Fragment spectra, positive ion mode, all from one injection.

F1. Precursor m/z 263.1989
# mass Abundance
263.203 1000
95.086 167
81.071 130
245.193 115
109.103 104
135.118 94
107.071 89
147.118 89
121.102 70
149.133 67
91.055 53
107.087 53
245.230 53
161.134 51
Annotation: Low-mass fragments fit 95.086 C7H11+. No formula scored well. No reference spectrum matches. tR 5.3 min.

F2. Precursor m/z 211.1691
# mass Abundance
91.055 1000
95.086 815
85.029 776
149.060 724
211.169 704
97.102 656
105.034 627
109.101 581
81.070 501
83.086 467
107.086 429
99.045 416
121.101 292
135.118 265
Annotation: C13H23O2+; most likely C13H22O2 as [M+H]+. No structure assigned. tR 5.3 min.
Peaks: 81.070 = C6H9+; 83.086 = C6H11+; 85.029 = C4H5O2+; 91.055 = C7H7+; 95.086 = C7H11+; 97.102 = C7H13+; 99.045 = C5H7O2+; 107.086 = C8H11+; 109.101 = C8H13+; 121.101 = C9H13+ (C4H10O2 lost); 211.169 = precursor

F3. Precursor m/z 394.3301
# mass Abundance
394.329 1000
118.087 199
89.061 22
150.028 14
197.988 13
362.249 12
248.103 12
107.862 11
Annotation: Low-mass fragments fit 118.087 C5H12NO2+. Formula candidates: C24H44NO3+ (39% of fragment height). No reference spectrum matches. tR 5.3 min.

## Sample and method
MS platform: Orbitrap (Q-Exactive)
Preparation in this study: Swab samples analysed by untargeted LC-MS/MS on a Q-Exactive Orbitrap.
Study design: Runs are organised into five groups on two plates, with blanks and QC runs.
This injection: run type: pooled QC
